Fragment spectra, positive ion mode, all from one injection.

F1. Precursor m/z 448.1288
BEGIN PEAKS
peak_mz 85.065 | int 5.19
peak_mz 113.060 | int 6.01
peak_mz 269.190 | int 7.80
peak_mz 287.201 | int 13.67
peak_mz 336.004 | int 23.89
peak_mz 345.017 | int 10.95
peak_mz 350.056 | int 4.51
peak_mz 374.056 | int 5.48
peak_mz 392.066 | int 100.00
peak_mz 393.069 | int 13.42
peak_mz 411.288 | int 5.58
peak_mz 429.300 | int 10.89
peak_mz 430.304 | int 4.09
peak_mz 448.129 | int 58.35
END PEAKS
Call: Reads as metal adduct ion. Observed at 4.9 min.

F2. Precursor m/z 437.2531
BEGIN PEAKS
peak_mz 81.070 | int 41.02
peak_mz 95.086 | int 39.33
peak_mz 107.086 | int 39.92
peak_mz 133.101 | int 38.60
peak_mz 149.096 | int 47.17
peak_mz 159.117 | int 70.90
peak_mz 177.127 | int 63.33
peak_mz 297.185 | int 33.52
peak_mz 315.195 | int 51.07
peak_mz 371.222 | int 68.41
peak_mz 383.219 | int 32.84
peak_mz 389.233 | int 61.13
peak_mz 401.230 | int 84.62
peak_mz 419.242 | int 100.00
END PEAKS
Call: Neutral losses: H2O to 419.242. By mass alone: 159.117 C12H15+, 149.096 C10H13O+, 133.101 C10H13+, 107.086 C8H11+, 95.086 C7H11+, 81.070 C6H9+. Observed at 4.9 min.

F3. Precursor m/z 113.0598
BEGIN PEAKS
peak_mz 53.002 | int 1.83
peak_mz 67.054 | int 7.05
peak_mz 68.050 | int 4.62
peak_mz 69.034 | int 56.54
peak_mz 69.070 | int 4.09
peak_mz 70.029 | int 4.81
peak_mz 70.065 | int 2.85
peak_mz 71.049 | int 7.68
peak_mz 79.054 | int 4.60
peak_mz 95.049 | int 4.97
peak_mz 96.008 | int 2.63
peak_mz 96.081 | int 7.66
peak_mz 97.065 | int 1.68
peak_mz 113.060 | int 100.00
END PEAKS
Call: [M+H-H2O]+ of C6H10O3; best candidate, uncertain: (Hydroxyethyl)methacrylate, C=C(C)C(=O)OCCO. Observed at 4.9 min.
Peaks: m/z 67.054 C5H7+ | m/z 69.034 C4H5O+ | m/z 69.070 C5H9+ | m/z 71.049 C4H7O+ | m/z 95.049 C6H7O+ | m/z 113.060 C6H9O2+ (precursor)
Possible structures for C6H10O3 [M+H-H2O]+ (probability): (Hydroxyethyl)methacrylate, C=C(C)C(=O)OCCO: 0.66 | none of these: 0.34

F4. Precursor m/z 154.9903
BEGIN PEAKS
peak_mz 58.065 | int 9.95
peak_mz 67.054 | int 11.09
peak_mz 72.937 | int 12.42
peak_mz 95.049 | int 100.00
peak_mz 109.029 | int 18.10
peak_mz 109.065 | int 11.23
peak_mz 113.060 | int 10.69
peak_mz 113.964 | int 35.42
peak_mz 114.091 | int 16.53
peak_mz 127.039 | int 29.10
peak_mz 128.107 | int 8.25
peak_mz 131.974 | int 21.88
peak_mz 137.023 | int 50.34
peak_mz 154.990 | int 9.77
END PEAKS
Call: Likely iron adduct ion: FeC4H7N2O+. This scan alone may not settle the call. Observed at 5.0 min.

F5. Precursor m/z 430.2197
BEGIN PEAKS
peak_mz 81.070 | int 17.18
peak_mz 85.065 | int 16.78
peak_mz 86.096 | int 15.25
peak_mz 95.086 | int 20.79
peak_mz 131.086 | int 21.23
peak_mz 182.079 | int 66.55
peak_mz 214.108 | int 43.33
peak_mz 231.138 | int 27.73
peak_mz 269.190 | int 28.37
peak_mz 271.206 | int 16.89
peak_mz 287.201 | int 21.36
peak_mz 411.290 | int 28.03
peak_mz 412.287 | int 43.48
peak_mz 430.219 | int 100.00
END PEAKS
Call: Tentatively Berkedrimane B, CC(=O)NC(C(=O)OC1CCC(C)(C)C2CC=C3C(=O)OCC3(O)C12C)C(C)C or a related isomer (C22H33NO6, [M+Na]+). Observed at 5.0 min.
Peaks: m/z 81.070 C6H9+ | m/z 85.065 C5H9O+ | m/z 86.096 C5H12N+ | m/z 95.086 C7H11+ | m/z 131.086 C10H11+ | m/z 182.079 C7H13NNaO3+ | m/z 214.108 C10H16NO4+ | m/z 231.138 C15H19O2+ | m/z 269.190 C19H25O+ | m/z 271.206 C19H27O+ | m/z 287.201 C19H27O2+ | m/z 430.219 C22H33NNaO6+ (precursor)
Possible structures for C22H33NO6 [M+Na]+ (probability): Berkedrimane B, CC(=O)NC(C(=O)OC1CCC(C)(C)C2CC=C3C(=O)OCC3(O)C12C)C(C)C: 0.19 | Minioluteumide E, CC(=O)NC(C(=O)OC1CC2C(C)(C)CCC(O)C2(C)C2=C1C(=O)OC2)C(C)C: 0.04 | Minioluteumide D, CC(=O)NC(C(=O)OC1CCC(C)(C)C2CC(O)C3=C(COC3=O)C12C)C(C)C: 0.03 | none of these: 0.74

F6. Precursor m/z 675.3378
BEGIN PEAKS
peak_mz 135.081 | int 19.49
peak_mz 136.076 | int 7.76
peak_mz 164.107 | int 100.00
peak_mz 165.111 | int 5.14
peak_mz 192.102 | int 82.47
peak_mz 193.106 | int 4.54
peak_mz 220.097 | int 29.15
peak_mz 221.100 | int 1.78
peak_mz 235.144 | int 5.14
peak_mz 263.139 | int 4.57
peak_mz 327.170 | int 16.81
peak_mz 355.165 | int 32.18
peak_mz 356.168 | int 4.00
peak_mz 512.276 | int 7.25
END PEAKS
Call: Tentative composition C37H47N4O8+. Observed at 5.0 min.
Peaks: m/z 135.081 C9H11O+ | m/z 136.076 C8H10NO+ | m/z 164.107 C10H14NO+ | m/z 192.102 C11H14NO2+ | m/z 220.097 C12H14NO3+ | m/z 235.144 C13H19N2O2+ | m/z 263.139 C14H19N2O3+ | m/z 327.170 C19H23N2O3+ | m/z 355.165 C20H23N2O4+ | m/z 512.276 C28H38N3O6+

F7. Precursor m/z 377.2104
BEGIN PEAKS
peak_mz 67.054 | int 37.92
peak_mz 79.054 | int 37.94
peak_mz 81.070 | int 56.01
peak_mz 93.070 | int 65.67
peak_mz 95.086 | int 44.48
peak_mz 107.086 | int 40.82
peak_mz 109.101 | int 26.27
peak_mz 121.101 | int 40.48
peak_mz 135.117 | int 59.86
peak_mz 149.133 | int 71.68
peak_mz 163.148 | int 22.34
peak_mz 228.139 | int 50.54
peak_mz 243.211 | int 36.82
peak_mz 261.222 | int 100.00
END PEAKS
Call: Tentative composition C25H29O3+. This scan alone may not settle the call. Observed at 5.0 min.
Peaks: m/z 67.054 C5H7+ | m/z 79.054 C6H7+ | m/z 81.070 C6H9+ | m/z 93.070 C7H9+ | m/z 95.086 C7H11+ | m/z 107.086 C8H11+ | m/z 109.101 C8H13+ | m/z 135.117 C10H15+ | m/z 149.133 C11H17+ | m/z 163.148 C12H19+

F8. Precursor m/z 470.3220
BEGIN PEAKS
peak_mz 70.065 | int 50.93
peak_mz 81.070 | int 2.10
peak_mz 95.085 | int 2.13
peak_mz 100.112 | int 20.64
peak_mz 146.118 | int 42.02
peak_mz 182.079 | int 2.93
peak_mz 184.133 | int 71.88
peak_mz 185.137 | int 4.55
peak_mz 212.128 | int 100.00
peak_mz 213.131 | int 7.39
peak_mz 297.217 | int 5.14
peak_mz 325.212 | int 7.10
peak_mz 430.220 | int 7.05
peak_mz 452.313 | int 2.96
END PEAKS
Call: Likely formula C24H43N3O6 ([M+H]+, ion C24H44N3O6+). Observed at 5.0 min.
Peaks: m/z 70.065 C4H8N+ | m/z 100.112 C6H14N+ | m/z 146.118 C7H16NO2+ | m/z 184.133 C10H18NO2+ | m/z 212.128 C11H18NO3+ | m/z 297.217 C16H29N2O3+ | m/z 325.212 C17H29N2O4+

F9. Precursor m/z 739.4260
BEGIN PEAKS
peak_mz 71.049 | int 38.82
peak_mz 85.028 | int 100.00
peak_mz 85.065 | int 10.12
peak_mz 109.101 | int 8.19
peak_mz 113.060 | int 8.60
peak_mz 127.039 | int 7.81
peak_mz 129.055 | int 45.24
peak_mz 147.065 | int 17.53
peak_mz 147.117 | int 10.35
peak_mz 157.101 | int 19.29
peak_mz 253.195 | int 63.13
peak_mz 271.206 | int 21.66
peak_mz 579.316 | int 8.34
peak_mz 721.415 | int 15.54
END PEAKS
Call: Tentatively CC1OC(OC2C(OC3CCC4(C)C(=CCC5C4CCC4(C)C5CC5OC6(CCC(CO)CO6)C(C)C54)C3)OC(CO)C(O)C2O)C(O)C(O)C1O or a related isomer (C39H62O13, [M+H]+). Class: Steroids and steroid derivatives. Observed at 5.1 min.
Peaks: m/z 71.049 C4H7O+ | m/z 85.028 C4H5O2+ | m/z 85.065 C5H9O+ | m/z 109.101 C8H13+ | m/z 113.060 C6H9O2+ | m/z 127.039 C6H7O3+ | m/z 129.055 C6H9O3+ | m/z 147.065 C6H11O4+ | m/z 147.117 C11H15+ | m/z 157.101 C12H13+ | m/z 253.195 C19H25+ | m/z 271.206 C19H27O+ | m/z 579.316 C31H47O10+ | m/z 721.415 C39H61O12+

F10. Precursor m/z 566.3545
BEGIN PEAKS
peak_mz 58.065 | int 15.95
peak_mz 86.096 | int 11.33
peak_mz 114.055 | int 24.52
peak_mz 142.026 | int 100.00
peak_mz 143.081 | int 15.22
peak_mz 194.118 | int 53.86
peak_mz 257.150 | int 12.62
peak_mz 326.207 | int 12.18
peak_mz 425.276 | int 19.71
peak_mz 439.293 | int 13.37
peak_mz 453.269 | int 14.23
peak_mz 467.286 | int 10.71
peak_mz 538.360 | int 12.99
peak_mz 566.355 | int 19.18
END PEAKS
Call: Tentatively CCC1NC(=O)C2CCCN2C(=O)C(CC(C)C)OC(=O)CCNC(=O)C(C)N(C)C(=O)C(C(C)C)N(C)C1=O or a related isomer (C28H47N5O7, [M+H]+). Observed at 5.1 min.
Peaks: m/z 58.065 C3H8N+ | m/z 86.096 C5H12N+ | m/z 114.055 C5H8NO2+ | m/z 142.026 C6H6O4+• | m/z 143.081 C6H11N2O2+ | m/z 194.118 C11H16NO2+ | m/z 257.150 C12H21N2O4+ | m/z 326.207 C16H28N3O4+ | m/z 425.276 C21H37N4O5+ | m/z 453.269 C22H37N4O6+ | m/z 467.286 C23H39N4O6+ | m/z 538.360 C27H48N5O6+ | m/z 566.355 C28H48N5O7+ (precursor)

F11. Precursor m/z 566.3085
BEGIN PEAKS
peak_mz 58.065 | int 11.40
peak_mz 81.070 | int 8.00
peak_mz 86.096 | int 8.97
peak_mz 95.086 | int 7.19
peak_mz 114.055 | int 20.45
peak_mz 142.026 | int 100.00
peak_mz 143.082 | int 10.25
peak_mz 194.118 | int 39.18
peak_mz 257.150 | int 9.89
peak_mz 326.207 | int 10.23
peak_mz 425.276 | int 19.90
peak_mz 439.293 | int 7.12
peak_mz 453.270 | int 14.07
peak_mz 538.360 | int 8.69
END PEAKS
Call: Likely formula C26H48NO10P ([M+H]+, ion C26H49NO10P+). Observed at 5.1 min.
Peaks: m/z 58.065 C3H8N+ | m/z 81.070 C6H9+ | m/z 86.096 C5H12N+ | m/z 95.086 C7H11+ | m/z 114.055 C5H8NO2+ | m/z 142.026 C2H9NO4P+ | m/z 194.118 C11H16NO2+

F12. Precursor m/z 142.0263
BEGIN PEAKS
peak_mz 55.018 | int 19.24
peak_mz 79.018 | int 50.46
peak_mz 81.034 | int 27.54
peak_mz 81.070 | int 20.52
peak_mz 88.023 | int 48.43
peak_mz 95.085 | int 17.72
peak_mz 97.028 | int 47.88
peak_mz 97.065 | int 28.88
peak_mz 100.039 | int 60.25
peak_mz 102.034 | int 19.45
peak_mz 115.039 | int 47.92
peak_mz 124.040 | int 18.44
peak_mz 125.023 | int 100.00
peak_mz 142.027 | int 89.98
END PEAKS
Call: By mass alone: 125.023 C6H5O3+, 102.034 C7H4N+, 97.028 C5H5O2+, 81.034 C5H5O+, 79.018 C5H3O+. Observed at 5.1 min.

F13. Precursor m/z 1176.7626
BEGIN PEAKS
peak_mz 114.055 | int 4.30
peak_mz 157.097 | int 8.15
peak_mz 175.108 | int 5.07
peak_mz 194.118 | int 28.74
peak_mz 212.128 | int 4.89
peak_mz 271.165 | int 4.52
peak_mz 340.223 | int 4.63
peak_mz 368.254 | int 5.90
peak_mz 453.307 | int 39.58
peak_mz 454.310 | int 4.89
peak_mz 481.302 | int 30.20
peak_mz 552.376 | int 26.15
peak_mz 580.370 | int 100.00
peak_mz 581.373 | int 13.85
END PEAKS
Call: Ion formula C58H102N11O14+; adduct and structure open. Another ion of the same compound would help confirm this. Some main peaks are unassigned, so the spectrum may be mixed. Observed at 5.2 min.

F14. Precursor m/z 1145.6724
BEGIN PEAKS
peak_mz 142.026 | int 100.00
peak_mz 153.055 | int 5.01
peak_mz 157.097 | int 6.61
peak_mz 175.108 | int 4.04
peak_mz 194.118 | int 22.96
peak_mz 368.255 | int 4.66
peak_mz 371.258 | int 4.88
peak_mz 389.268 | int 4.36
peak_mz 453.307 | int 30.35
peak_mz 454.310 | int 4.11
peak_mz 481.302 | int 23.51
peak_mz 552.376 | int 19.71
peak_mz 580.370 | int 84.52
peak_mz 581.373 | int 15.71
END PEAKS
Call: By mass alone: 157.097 C7H13N2O2+, 153.055 C8H9O3+. Observed at 5.2 min.

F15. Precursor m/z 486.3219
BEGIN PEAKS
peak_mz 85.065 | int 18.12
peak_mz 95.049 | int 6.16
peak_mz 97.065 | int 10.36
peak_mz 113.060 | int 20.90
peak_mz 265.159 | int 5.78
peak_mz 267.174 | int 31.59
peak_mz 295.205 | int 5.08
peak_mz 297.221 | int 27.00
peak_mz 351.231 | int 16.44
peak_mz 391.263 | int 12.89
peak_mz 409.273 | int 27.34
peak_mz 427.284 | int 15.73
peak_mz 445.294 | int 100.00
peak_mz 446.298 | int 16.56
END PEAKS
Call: Tentative composition C29H44NO5+. Another ion of the same compound would help confirm this. Observed at 5.2 min.
Peaks: m/z 85.065 C5H9O+ | m/z 95.049 C6H7O+ | m/z 97.065 C6H9O+ | m/z 113.060 C6H9O2+ | m/z 265.159 C19H21O+ | m/z 267.174 C19H23O+ | m/z 295.205 C21H27O+ | m/z 297.221 C21H29O+ | m/z 351.231 C24H31O2+ | m/z 391.263 C27H35O2+ | m/z 409.273 C27H37O3+ | m/z 427.284 C27H39O4+ | m/z 445.294 C27H41O5+

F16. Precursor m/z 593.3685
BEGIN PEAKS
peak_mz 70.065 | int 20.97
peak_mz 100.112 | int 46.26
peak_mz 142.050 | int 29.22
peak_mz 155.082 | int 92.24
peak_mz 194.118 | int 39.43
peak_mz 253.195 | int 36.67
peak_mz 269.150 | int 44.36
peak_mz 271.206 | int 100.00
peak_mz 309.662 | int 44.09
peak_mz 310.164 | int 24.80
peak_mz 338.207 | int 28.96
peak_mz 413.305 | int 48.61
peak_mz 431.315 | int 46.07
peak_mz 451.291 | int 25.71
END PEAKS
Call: Neutral losses: C6H10O5 to 431.315, C6H12O6 to 413.305. By mass alone: 155.082 C7H11N2O2+, 142.050 C6H8NO3+, 100.112 C6H14N+, 70.065 C4H8N+. Observed at 5.2 min.

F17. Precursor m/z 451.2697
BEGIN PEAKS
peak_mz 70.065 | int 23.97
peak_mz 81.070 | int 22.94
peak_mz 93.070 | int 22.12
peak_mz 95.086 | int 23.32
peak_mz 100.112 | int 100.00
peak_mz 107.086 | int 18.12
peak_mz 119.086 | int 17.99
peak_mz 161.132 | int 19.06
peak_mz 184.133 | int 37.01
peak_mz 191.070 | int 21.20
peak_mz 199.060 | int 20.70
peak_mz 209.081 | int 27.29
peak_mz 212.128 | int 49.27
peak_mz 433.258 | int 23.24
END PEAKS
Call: Neutral losses: H2O to 433.258. By mass alone: 161.132 C12H17+, 119.086 C9H11+, 107.086 C8H11+, 100.112 C6H14N+, 95.086 C7H11+, 93.070 C7H9+, 81.070 C6H9+, 70.065 C4H8N+. Observed at 5.2 min.

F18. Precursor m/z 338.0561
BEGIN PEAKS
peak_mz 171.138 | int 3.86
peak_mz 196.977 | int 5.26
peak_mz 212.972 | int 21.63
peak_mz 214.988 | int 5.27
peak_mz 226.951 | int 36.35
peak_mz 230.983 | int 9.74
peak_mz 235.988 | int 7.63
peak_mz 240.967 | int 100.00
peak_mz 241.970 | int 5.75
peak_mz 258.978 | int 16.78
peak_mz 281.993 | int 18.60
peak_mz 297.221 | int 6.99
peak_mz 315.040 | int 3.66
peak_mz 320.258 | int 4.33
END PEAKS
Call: Reads as inorganic or metal-containing ion. Observed at 5.2 min.

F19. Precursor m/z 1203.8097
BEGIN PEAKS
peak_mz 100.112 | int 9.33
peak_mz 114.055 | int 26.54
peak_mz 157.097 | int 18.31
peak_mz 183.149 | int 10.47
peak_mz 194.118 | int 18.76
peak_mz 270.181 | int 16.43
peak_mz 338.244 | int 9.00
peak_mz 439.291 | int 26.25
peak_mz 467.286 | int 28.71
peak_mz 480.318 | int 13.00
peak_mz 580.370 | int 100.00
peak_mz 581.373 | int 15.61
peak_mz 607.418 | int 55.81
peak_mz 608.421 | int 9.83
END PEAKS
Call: By mass alone: 157.097 C7H13N2O2+, 114.055 C5H8NO2+, 100.112 C6H14N+. Observed at 5.3 min.

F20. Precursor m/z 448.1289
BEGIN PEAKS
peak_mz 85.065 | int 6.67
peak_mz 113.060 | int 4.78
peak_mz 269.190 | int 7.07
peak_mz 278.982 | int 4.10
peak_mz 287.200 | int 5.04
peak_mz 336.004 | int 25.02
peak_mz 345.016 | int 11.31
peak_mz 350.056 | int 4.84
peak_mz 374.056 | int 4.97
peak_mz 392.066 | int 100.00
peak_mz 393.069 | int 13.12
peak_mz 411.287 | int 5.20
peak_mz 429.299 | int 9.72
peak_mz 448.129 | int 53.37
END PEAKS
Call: Reads as metal adduct ion. Observed at 5.3 min.

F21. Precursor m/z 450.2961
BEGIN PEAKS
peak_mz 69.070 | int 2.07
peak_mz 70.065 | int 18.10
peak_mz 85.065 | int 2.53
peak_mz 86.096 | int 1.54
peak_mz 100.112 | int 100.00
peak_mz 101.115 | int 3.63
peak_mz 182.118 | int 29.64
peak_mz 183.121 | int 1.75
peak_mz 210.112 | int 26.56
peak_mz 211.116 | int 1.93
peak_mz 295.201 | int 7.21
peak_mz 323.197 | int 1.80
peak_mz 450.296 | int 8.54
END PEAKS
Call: Tentative formulas, best first: C24H40N3O5+ (score 0.84, explains 91%). The first would be C24H39N3O5 as [M+H]+. Under C24H40N3O5+: assigned ions: 295.201 C16H27N2O3+, 210.112 C11H16NO3+, 182.118 C10H16NO2+, 100.112 C6H14N+, 70.065 C4H8N+. Observed at 5.3 min.

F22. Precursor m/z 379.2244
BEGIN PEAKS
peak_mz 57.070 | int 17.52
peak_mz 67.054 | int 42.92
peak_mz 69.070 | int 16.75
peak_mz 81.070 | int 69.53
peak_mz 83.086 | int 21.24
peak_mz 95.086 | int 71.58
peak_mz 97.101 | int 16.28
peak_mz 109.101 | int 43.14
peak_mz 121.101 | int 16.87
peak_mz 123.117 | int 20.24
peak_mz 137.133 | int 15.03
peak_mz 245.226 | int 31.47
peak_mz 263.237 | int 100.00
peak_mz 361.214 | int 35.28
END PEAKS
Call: Neutral losses: H2O to 361.214. By mass alone: 137.133 C10H17+, 123.117 C9H15+, 109.101 C8H13+, 97.101 C7H13+, 95.086 C7H11+, 83.086 C6H11+, 81.070 C6H9+, 69.070 C5H9+, 67.054 C5H7+, 57.070 C4H9+. Tentative formulas, best first: C23H32NaO3+ (score 0.22, explains 100%). Observed at 5.4 min.

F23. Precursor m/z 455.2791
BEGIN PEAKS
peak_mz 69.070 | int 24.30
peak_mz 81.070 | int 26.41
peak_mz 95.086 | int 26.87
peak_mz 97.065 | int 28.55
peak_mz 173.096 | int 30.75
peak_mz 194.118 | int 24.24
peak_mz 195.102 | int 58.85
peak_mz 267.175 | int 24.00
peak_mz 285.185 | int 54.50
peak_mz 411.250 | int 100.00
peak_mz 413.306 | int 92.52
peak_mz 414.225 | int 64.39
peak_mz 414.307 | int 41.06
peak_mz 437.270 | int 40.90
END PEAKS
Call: By mass alone: 97.065 C6H9O+, 95.086 C7H11+, 81.070 C6H9+, 69.070 C5H9+. Observed at 5.4 min.

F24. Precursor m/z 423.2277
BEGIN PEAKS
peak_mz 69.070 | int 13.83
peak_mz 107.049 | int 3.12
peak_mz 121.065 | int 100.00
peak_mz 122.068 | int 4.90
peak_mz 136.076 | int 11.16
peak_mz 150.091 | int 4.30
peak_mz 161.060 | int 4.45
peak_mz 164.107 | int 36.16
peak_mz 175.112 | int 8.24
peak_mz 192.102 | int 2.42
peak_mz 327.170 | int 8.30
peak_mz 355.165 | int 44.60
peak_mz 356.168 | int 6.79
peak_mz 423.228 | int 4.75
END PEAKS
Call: Likely Alternarizine B, COc1ccc(CC2C(=O)NC(Cc3ccc(OCC=C(C)C)cc3)C(=O)N2C)cc1 or a close isomer (C25H30N2O4, [M+H]+). Observed at 5.4 min.
Peaks: m/z 69.070 C5H9+ | m/z 121.065 C8H9O+ | m/z 136.076 C8H10NO+ | m/z 150.091 C9H12NO+ | m/z 161.060 C10H9O2+ | m/z 164.107 C10H14NO+ | m/z 175.112 C12H15O+ | m/z 327.170 C19H23N2O3+ | m/z 355.165 C20H23N2O4+ | m/z 423.228 C25H31N2O4+ (precursor)
Possible structures for C25H30N2O4 [M+H]+ (probability): Alternarizine B, COc1ccc(CC2C(=O)NC(Cc3ccc(OCC=C(C)C)cc3)C(=O)N2C)cc1: 0.74 | none of these: 0.26

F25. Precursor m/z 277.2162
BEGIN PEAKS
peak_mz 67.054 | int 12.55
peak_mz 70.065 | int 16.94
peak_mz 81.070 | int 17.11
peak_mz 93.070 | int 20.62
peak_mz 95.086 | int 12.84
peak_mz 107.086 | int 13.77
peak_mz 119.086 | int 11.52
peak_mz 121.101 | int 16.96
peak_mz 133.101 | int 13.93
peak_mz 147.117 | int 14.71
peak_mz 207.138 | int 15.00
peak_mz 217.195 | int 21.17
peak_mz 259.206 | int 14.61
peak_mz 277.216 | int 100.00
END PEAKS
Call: Neutral losses: H2O to 259.206, C2H4O2 to 217.195. By mass alone: 147.117 C11H15+, 133.101 C10H13+, 119.086 C9H11+, 107.086 C8H11+, 95.086 C7H11+, 93.070 C7H9+, 81.070 C6H9+, 70.065 C4H8N+, 67.054 C5H7+. Observed at 5.4 min.

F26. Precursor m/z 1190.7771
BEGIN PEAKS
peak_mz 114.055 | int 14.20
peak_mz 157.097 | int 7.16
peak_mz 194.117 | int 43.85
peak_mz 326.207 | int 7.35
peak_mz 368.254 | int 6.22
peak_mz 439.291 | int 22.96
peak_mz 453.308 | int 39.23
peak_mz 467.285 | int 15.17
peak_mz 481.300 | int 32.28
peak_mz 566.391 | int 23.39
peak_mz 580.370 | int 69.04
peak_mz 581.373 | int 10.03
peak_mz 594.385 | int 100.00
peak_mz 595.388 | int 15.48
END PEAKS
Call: By mass alone: 157.097 C7H13N2O2+, 114.055 C5H8NO2+. Observed at 5.4 min.

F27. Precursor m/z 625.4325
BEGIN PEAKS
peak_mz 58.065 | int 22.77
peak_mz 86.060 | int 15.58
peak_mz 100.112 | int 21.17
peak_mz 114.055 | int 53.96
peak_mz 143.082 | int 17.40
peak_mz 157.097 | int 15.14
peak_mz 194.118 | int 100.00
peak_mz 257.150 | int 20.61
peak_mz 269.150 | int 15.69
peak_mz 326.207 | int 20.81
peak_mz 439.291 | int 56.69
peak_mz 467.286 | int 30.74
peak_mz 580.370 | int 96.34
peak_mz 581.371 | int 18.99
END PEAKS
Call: By mass alone: 157.097 C7H13N2O2+, 143.082 C6H11N2O2+, 114.055 C5H8NO2+, 100.112 C6H14N+, 86.060 C4H8NO+, 58.065 C3H8N+. Observed at 5.4 min.

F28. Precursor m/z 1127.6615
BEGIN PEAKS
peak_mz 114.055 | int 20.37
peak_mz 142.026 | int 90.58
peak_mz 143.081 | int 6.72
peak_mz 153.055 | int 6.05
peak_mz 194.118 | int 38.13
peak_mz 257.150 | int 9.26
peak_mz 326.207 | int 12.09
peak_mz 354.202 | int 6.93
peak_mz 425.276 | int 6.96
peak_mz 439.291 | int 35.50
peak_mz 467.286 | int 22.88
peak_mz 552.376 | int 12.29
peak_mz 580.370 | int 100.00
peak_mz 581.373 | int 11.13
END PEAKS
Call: By mass alone: 153.055 C8H9O3+, 143.081 C6H11N2O2+, 114.055 C5H8NO2+. Observed at 5.5 min.

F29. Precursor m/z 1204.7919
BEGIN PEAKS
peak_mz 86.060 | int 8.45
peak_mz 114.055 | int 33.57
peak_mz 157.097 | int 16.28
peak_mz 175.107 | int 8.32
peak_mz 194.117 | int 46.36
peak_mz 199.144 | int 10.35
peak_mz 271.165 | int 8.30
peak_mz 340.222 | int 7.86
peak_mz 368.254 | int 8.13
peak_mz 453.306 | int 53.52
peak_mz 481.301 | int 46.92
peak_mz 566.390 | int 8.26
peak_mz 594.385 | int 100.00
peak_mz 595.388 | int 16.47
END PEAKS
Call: Likely formula C30H51N5O7 ([2M+NH4]+, ion C60H106N11O14+). Another ion of the same compound would help confirm this. Observed at 5.5 min.
Peaks: m/z 86.060 C4H8NO+ | m/z 114.055 C5H8NO2+ | m/z 157.097 C7H13N2O2+ | m/z 175.107 C7H15N2O3+ | m/z 194.117 C11H16NO2+ | m/z 199.144 C10H19N2O2+ | m/z 271.165 C13H23N2O4+ | m/z 340.222 C17H30N3O4+ | m/z 368.254 C19H34N3O4+

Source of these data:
Organism or sample type: Alternaria
Instrument: Q Exactive
Preparation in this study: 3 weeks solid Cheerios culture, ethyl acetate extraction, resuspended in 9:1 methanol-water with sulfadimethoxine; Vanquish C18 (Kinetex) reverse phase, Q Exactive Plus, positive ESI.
Extract: ethyl acetate
Material: fungal culture extract
Method: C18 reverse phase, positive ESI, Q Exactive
Time: 3 weeks
Title: Chemical and Genetic Fungal Diversity
Repository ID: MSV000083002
